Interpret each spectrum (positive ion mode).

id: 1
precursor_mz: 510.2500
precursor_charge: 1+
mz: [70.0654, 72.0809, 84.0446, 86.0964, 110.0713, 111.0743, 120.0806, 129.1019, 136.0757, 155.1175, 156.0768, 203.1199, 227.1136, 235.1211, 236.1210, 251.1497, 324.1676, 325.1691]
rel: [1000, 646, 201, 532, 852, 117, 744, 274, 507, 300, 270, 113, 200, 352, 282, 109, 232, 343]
ann: ["C4H8N+", "C4H10N+", "C4H6NO+", "C5H12N+", "C5H8N3+", null, "C8H10N+", null, "C8H10NO+", "C8H15N2O+", "C6H10N3O2+", null, "C9H15N4O3+", null, null, null, null, null]
ID: Ion formula probably C21H37N5NaO8+. This ion alone may not settle the call. Retention time: 0.9 min.

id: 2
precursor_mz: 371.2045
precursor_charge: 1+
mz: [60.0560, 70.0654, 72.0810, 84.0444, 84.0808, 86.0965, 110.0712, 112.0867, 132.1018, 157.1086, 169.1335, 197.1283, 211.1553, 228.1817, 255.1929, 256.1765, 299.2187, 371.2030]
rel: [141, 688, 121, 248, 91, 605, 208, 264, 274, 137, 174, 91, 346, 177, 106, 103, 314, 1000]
ann: [null, "C4H8N+", "C4H10N+", "C4H6NO+", "C5H10N+", "C5H12N+", "C5H8N3+", "C5H10N3+", "C6H14NO2+", "C6H13N4O+", "C9H17N2O+", "C10H17N2O2+ (C5H10N4O3 lost)", "C10H19N4O+ (C5H8N2O4 lost)", "C10H22N5O+ (C5H5NO4 lost)", "C11H23N6O+ (C4H4O4 lost)", "C11H22N5O2+ (C4H5NO3 lost)", "C13H27N6O2+ (C2O3 lost)", "C15H27N6O5+ (precursor)"]
ID: Ion formula probably C15H27N6O5+. Retention time: 0.9 min.

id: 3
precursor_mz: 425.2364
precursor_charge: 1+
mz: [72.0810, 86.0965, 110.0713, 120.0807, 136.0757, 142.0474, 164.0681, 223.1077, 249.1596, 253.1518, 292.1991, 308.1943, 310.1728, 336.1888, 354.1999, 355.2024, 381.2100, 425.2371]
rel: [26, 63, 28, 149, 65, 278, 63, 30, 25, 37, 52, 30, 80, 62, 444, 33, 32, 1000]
ann: ["C4H10N+", "C5H12N+", "C5H8N3+", "C8H10N+", "C8H10NO+", "C4H9NNaO3+", "C7H11NNaO2+", "C11H15N2O3+", "C14H21N2O2+ (C4H13N2NaO4 lost)", "C11H22N2NaO3+ (C7H12N2O3 lost)", "C14H27N3NaO2+ (C4H7NO4 lost)", "C14H27N3NaO3+ (C4H7NO3 lost)", "C13H25N3NaO4+ (C5H9NO2 lost)", "C15H27N3NaO4+ (C3H7NO2 lost)", "C15H29N3NaO5+ (C3H5NO lost)", null, "C16H30N4NaO5+ (C2H4O lost)", "C18H34N4NaO6+ (precursor)"]
ID: Ion formula probably C18H34N4NaO6+. Retention time: 0.9 min.

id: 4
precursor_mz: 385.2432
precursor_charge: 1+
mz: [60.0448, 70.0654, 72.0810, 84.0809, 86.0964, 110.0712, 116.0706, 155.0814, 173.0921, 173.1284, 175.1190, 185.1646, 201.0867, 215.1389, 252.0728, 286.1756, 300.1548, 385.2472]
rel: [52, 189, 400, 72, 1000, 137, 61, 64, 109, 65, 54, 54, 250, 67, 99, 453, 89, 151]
ann: ["C2H6NO+", "C4H8N+", "C4H10N+", "C5H10N+", "C5H12N+", "C5H8N3+", "C5H10NO2+", "C7H11N2O2+", "C7H13N2O3+", "C8H17N2O2+", "C6H15N4O2+", "C10H21N2O+", "C8H13N2O4+ (C10H20N2O lost)", "C10H19N2O3+ (C8H14N2O2 lost)", null, "C13H24N3O4+ (C5H9NO lost)", "C13H22N3O5+ (C5H11N lost)", "C18H33N4O5+ (precursor)"]
ID: Ion formula probably C18H33N4O5+. This ion alone may not settle the call. Retention time: 0.9 min.

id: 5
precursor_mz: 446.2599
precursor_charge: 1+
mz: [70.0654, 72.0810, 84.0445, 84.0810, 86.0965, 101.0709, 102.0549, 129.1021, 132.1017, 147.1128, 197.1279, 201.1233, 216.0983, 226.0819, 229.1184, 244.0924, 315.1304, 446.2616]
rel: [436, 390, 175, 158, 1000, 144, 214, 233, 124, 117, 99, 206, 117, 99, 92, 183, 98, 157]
ann: ["C4H8N+", "C4H10N+", "C4H6NO+", "C5H10N+", "C5H12N+", "C4H9N2O+", "C4H8NO2+", null, "C6H14NO2+", "C6H15N2O2+", "C10H17N2O2+", "C9H17N2O3+", "C8H14N3O4+", "C9H12N3O4+", "C10H17N2O4+", "C9H14N3O5+", "C12H19N4O6+ (C7H17NO lost)", "C19H36N5O7+ (precursor)"]
ID: Likely formula C19H35N5O7 ([M+H]+, ion C19H36N5O7+). A better scan would help confirm this. Retention time: 0.9 min.
Chance of each structure for C19H35N5O7 [M+H]+: CC(C)CC(NC(=O)C(CO)NC(=O)C(CCC(N)=O)NC(=O)C(N)C(C)C)C(=O)O (in silico) (0.09); CCC(C)C(NC(=O)C(CO)NC(=O)C(CCC(N)=O)NC(=O)C(N)C(C)C)C(=O)O (in silico) (0.05); none of these (0.86)

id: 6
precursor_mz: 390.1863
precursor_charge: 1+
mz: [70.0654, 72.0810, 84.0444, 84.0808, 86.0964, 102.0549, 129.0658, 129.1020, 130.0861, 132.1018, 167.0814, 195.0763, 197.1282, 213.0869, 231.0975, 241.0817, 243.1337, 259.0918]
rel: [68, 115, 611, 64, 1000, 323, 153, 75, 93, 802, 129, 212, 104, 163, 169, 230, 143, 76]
ann: ["C4H8N+", "C4H10N+", "C4H6NO+", "C5H10N+", "C5H12N+", "C4H8NO2+", "C5H9N2O2+", null, "C6H12NO2+", "C6H14NO2+", "C8H11N2O2+", "C9H11N2O3+ (C7H17NO5 lost)", "C10H17N2O2+ (C6H11NO6 lost)", "C9H13N2O4+ (C7H15NO4 lost)", "C9H15N2O5+ (C7H13NO3 lost)", "C10H13N2O5+ (C6H15NO3 lost)", "C11H19N2O4+ (C5H9NO4 lost)", "C10H15N2O6+ (C6H13NO2 lost)"]
ID: [M+H]+ of C16H27N3O8; a weak lead is Glu-Glu-Ile, CCC(C)C(NC(=O)C(CCC(=O)O)NC(=O)C(N)CCC(=O)O)C(=O)O or something close to it. Retention time: 0.9 min.
Chance of each structure for C16H27N3O8 [M+H]+: Glu-Glu-Ile, CCC(C)C(NC(=O)C(CCC(=O)O)NC(=O)C(N)CCC(=O)O)C(=O)O (0.12); Glu-Glu-Leu, CC(C)CC(NC(=O)C(CCC(=O)O)NC(=O)C(N)CCC(=O)O)C(=O)O (0.08); none of these (0.80)

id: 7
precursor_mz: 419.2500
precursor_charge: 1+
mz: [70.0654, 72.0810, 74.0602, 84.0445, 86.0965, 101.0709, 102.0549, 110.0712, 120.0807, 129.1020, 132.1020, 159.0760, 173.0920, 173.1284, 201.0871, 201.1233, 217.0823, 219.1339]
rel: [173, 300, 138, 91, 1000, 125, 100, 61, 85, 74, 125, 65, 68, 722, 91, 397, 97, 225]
ann: ["C4H8N+", "C4H10N+", "C3H8NO+", "C4H6NO+", "C5H12N+", "C4H9N2O+", "C4H8NO2+", "C5H8N3+", "C8H10N+", null, "C6H14NO2+", "C6H11N2O3+", "C7H13N2O3+", "C8H17N2O2+", "C8H13N2O4+", "C9H17N2O3+", "C8H13N2O5+", "C9H19N2O4+"]
ID: Ion formula probably C18H35N4O7+. Retention time: 0.9 min.

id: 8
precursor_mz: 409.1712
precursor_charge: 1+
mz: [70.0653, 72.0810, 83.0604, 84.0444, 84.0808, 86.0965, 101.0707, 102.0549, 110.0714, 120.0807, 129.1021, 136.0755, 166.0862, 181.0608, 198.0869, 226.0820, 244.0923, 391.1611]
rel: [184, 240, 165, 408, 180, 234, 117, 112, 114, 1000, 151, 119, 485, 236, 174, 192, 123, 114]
ann: ["C4H8N+", "C4H10N+", "C4H7N2+", "C4H6NO+", "C5H10N+", "C5H12N+", "C4H9N2O+", "C4H8NO2+", "C5H8N3+", "C8H10N+", null, "C8H10NO+", "C9H12NO2+", "C8H9N2O3+", "C8H12N3O3+", "C9H12N3O4+ (C9H13NO3 lost)", "C9H14N3O5+ (C9H11NO2 lost)", "C18H23N4O6+ (H2O lost)"]
ID: [M+H]+ of C18H24N4O7; a weak lead is Gln-Asp-Phe, NC(=O)CCC(N)C(=O)NC(CC(=O)O)C(=O)NC(Cc1ccccc1)C(=O)O or something close to it. Retention time: 1.0 min.
Chance of each structure for C18H24N4O7 [M+H]+: Gln-Asp-Phe, NC(=O)CCC(N)C(=O)NC(CC(=O)O)C(=O)NC(Cc1ccccc1)C(=O)O (0.67); none of these (0.33)

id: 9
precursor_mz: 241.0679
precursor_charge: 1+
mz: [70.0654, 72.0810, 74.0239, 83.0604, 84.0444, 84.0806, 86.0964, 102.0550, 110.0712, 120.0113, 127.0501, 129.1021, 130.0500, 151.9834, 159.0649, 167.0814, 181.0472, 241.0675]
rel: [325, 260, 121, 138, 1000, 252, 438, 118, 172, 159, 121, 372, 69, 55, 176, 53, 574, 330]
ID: Neutral losses: C2H4O2 to 181.0472. Fragments with one fitting formula: 167.0814 C8H11N2O2+, 130.0500 C5H8NO3+, 110.0712 C5H8N3+, 102.0550 C4H8NO2+, 84.0444 C4H6NO+, 83.0604 C4H7N2+, 74.0239 C2H4NO2+, 70.0654 C4H8N+. Commonly read as 110.0712 (histidine immonium), 84.0444 (glutamate or glutamine fragment), 70.0654 (proline immonium), though other structures fit. Retention time: 1.0 min.

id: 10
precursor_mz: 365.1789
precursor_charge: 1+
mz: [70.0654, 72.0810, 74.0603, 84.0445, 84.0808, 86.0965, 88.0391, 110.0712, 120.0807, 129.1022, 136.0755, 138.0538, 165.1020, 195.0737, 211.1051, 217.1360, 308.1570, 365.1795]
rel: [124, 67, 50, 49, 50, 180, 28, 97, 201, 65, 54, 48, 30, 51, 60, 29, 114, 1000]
ann: ["C4H8N+", "C4H10N+", "C3H8NO+", "C4H6NO+", "C5H10N+", "C5H12N+", "C3H6NO2+", "C5H8N3+", "C8H10N+", null, "C8H10NO+", "C5H6N4O+•", "C9H13N2O+", "C7H12N2NaO3+ (C8H14N2O2 lost)", "C8H16N2NaO3+ (C7H10N2O2 lost)", null, "C13H23N3NaO4+ (C2H3NO lost)", "C15H26N4NaO5+ (precursor)"]
ID: Ion formula probably C15H26N4NaO5+. The call may need more than this one scan. Retention time: 1.0 min.

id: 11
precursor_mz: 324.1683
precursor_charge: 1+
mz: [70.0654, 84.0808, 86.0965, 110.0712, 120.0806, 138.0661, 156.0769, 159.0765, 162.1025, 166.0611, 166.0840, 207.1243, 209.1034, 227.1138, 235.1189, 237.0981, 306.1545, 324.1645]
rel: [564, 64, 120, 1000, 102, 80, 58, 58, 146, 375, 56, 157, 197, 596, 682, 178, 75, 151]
ann: ["C4H8N+", "C5H10N+", "C5H12N+", "C5H8N3+", "C8H10N+", "C6H8N3O+ (C8H14N2O3 lost)", "C6H10N3O2+ (C8H12N2O2 lost)", "C6H11N2O3+ (C8H11N3O lost)", "C9H12N3+ (C5H10N2O4 lost)", "C7H8N3O2+ (C7H14N2O2 lost)", null, "C10H15N4O+ (C4H7NO3 lost)", "C9H13N4O2+ (C5H9NO2 lost)", "C9H15N4O3+ (C5H7NO lost)", "C11H15N4O2+ (C3H7NO2 lost)", "C10H13N4O3+ (C4H9NO lost)", "C14H20N5O3+ (H2O lost)", "C14H22N5O4+ (precursor)"]
ID: Likely formula C14H21N5O4 ([M+H]+, ion C14H22N5O4+). Retention time: 1.0 min.
Chance of each structure for C14H21N5O4 [M+H]+: CC(NC(=O)C(Cc1cnc[nH]1)NC(=O)C1CCCN1)C(=O)O (0.06); CC(NC(=O)C1CCCN1C(=O)C(N)Cc1cnc[nH]1)C(=O)O (0.05); none of these (0.89)

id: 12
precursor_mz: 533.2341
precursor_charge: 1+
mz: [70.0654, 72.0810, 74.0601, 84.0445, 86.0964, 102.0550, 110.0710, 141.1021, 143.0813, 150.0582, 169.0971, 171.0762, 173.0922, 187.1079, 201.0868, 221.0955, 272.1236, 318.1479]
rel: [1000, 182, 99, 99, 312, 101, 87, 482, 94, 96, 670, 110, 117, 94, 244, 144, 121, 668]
ann: ["C4H8N+", "C4H10N+", "C3H8NO+", "C4H6NO+", "C5H12N+", "C4H8NO2+", "C5H8N3+", "C7H13N2O+", "C6H11N2O2+", null, "C8H13N2O2+", "C7H11N2O3+", "C7H13N2O3+", "C8H15N2O3+", "C8H13N2O4+", "C16H13O+", "C11H18N3O5+", "C21H20NO2+"]
ID: Ion formula probably C24H33N6O8+. This ion alone may not settle the call. Retention time: 1.0 min.

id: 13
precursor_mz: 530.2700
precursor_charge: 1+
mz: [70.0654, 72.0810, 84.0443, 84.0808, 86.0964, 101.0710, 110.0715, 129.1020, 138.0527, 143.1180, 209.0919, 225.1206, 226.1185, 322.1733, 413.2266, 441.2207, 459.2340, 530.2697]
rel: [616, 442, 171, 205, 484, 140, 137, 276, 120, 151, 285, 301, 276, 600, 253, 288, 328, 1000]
ann: ["C4H8N+", "C4H10N+", "C4H6NO+", "C5H10N+", "C5H12N+", "C4H9N2O+", "C5H8N3+", null, null, "C7H15N2O+", "C10H13N2O3+", "C9H18N2NaO3+", "C10H16N3O3+", null, "C19H30N6NaO3+ (C4H7NO3 lost)", "C20H30N6NaO4+ (C3H7NO2 lost)", null, "C23H37N7NaO6+ (precursor)"]
ID: Likely formula C23H37N7O6 ([M+Na]+, ion C23H37N7NaO6+). Retention time: 1.0 min.
Chance of each structure for C23H37N7O6 [M+Na]+: CC(C)CC(NC(=O)C(C)N)C(=O)N1CCCC1C(=O)NC(Cc1c[nH]cn1)C(=O)NC(C)C(=O)O (0.07); CCC(C)C(N)C(=O)NC(C)C(=O)N1CCCC1C(=O)NC(Cc1cnc[nH]1)C(=O)NC(C)C(=O)O (in silico) (0.04); CCC(C)C(NC(=O)C1CCCN1C(=O)C(C)NC(=O)C(N)Cc1cnc[nH]1)C(=O)NC(C)C(=O)O (in silico) (0.03); none of these (0.86)

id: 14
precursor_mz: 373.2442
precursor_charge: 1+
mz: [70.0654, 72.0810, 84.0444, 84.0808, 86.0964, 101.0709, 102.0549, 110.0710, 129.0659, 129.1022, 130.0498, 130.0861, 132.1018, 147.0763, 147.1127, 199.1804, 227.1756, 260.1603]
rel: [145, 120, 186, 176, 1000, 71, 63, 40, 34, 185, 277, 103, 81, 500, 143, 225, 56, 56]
ann: ["C4H8N+", "C4H10N+", "C4H6NO+", "C5H10N+", "C5H12N+", "C4H9N2O+", "C4H8NO2+", null, null, null, "C5H8NO3+", "C6H12NO2+", "C6H14NO2+", "C5H11N2O3+", "C6H15N2O2+", "C11H23N2O+ (C6H10N2O4 lost)", "C12H23N2O2+ (C5H10N2O3 lost)", "C11H22N3O4+ (C6H11NO lost)"]
ID: [M+H]+ of C17H32N4O5; a weak lead is Ile-Ile-Gln, CCC(C)C(N)C(=O)NC(C(=O)NC(CCC(N)=O)C(=O)O)C(C)CC or something close to it. Retention time: 1.0 min.
Chance of each structure for C17H32N4O5 [M+H]+: Ile-Ile-Gln, CCC(C)C(N)C(=O)NC(C(=O)NC(CCC(N)=O)C(=O)O)C(C)CC (0.16); Ile-Leu-Gln, CCC(C)C(N)C(=O)NC(CC(C)C)C(=O)NC(CCC(N)=O)C(=O)O (0.05); Leu-Ile-Gln, CCC(C)C(NC(=O)C(N)CC(C)C)C(=O)NC(CCC(N)=O)C(=O)O (0.04); Leu-Leu-Gln, CC(C)CC(N)C(=O)NC(CC(C)C)C(=O)NC(CCC(N)=O)C(=O)O (0.04); none of these (0.71)

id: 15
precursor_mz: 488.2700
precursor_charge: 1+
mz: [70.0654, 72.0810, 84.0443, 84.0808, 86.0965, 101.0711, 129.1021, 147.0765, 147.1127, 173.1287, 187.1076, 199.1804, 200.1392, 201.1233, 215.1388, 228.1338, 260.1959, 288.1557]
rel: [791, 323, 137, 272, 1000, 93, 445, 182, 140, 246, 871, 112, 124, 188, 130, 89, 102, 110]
ann: ["C4H8N+", "C4H10N+", "C4H6NO+", "C5H10N+", "C5H12N+", "C4H9N2O+", null, "C5H11N2O3+", "C6H15N2O2+", "C8H17N2O2+", "C8H15N2O3+", "C11H23N2O+", "C9H18N3O2+", "C9H17N2O3+", "C10H19N2O3+", "C10H18N3O3+", "C12H26N3O3+", "C12H22N3O5+"]
ID: Ion formula probably C21H38N5O8+. Retention time: 1.0 min.

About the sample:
Sample origin: Mus musculus
MS platform: Q Exactive
Preparation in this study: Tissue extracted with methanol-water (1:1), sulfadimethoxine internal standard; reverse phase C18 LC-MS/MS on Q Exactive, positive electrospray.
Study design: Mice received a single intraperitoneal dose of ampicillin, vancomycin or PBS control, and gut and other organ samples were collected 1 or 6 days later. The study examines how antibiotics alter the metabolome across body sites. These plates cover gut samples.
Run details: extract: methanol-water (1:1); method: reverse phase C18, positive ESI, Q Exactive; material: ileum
Project: ABX 3D Mouse Plates 1-16
MassIVE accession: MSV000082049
